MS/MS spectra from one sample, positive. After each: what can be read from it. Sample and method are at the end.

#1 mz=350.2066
350.207	47	C18H28N3O4+ precursor
237.123	28	C12H17N2O3+
233.165	28	C14H21N2O+
182.081	24	C9H12NO3+
170.081	32	C8H12NO3+
143.081	28	C6H11N2O2+
120.081	60	C8H10N+
86.097	100	C5H12N+
84.081	21	C5H10N+
70.065	25	C4H8N+
[M+H]+ of C18H27N3O4; a weak lead is Leu-Ala-Phe, CC(C)CC(N)C(=O)NC(C)C(=O)NC(Cc1ccccc1)C(=O)O or something close to it. Estimated probability 0.52. Retention 142 s.

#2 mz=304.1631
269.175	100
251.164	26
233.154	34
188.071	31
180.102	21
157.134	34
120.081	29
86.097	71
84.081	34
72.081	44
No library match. Formula candidates: C14H23N3NaO3+, score 0.09. By mass alone: 157.134 C8H17N2O+, 120.081 C8H10N+, 86.097 C5H12N+, 84.081 C5H10N+, 72.081 C4H10N+. Often a marker: 120.081 (phenylalanine immonium), 86.097 (leucine or isoleucine immonium), 84.081 (lysine or pipecolate immonium); isomers are possible. Retention 139 s.

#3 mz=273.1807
273.181	100	C13H25N2O4+ precursor
255.170	15	C13H23N2O3+ loss of H2O
250.938	6
237.160	7	C13H21N2O2+ loss of 2 H2O
232.928	9
219.150	9	C13H19N2O+ loss of 3 H2O
210.149	6	C12H20NO2+ loss of CH5NO2
196.060	6
86.097	8	C5H12N+
84.081	8	C5H10N+
Best ion formula, uncertain: C13H25N2O4+. A better scan would help confirm this. Estimated probability 0.76. Retention 144 s.

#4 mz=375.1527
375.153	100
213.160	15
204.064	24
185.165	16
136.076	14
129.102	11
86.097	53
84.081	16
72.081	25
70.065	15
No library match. Formula candidates: C14H23N4O8+, score 0.14. By mass alone: 136.076 C8H10NO+, 86.097 C5H12N+, 84.081 C5H10N+, 72.081 C4H10N+, 70.065 C4H8N+. Often a marker: 136.076 (tyrosine immonium), 86.097 (leucine or isoleucine immonium), 84.081 (lysine or pipecolate immonium); isomers are possible. Retention 146 s.

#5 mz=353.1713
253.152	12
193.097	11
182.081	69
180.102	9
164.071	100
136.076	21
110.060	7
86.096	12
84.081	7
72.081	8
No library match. Formula: undetermined. By mass alone: 136.076 C8H10NO+, 110.060 C6H8NO+, 86.096 C5H12N+, 84.081 C5H10N+, 72.081 C4H10N+. Often a marker: 136.076 (tyrosine immonium); isomers are possible. Retention 146 s.

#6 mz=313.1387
278.102	90	C14H16NO5+ loss of H2O + NH3
260.092	45	C14H14NO4+ loss of 2 H2O + NH3
253.119	42	C12H17N2O4+ loss of C2H4O2
236.092	100	C12H14NO4+ loss of C2H7NO2
235.108	20	C12H15N2O3+ loss of C2H6O3
210.112	38	C11H16NO3+
208.097	55	C11H14NO3+
164.107	26	C10H14NO+
86.097	50	C5H12N+
84.081	23	C5H10N+
Best ion formula, uncertain: C14H21N2O6+. Estimated probability 0.76. Retention 139 s.

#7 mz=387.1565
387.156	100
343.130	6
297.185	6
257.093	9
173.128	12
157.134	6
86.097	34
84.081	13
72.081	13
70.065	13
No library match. Formula candidates: C20H23N2O6+, score 0.21. By mass alone: 157.134 C8H17N2O+, 86.097 C5H12N+, 84.081 C5H10N+, 72.081 C4H10N+, 70.065 C4H8N+. Often a marker: 86.097 (leucine or isoleucine immonium), 84.081 (lysine or pipecolate immonium), 70.065 (proline immonium); isomers are possible. Retention 146 s.

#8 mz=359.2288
247.111	7
243.134	7	C11H19N2O4+
242.151	11	C11H20N3O3+
228.134	23	C10H18N3O3+
211.108	10	C10H15N2O3+
117.102	28	C5H13N2O+
86.097	45	C5H12N+
84.081	11	C5H10N+
72.081	100	C4H10N+
70.065	22	C4H8N+
[M+H]+ of C16H30N4O5; a weak lead is Leu-Gln-Val, CC(C)CC(N)C(=O)NC(CCC(N)=O)C(=O)NC(C(=O)O)C(C)C or something close to it. Estimated probability 0.52. Retention 138 s.
Ranked candidates for C16H30N4O5 [M+H]+: 0.07 Leu-Gln-Val, CC(C)CC(N)C(=O)NC(CCC(N)=O)C(=O)NC(C(=O)O)C(C)C | 0.05 Val-Gln-Ile, CCC(C)C(NC(=O)C(CCC(N)=O)NC(=O)C(N)C(C)C)C(=O)O | 0.04 Val-Gln-Leu, CC(C)CC(NC(=O)C(CCC(N)=O)NC(=O)C(N)C(C)C)C(=O)O | 0.84 something else
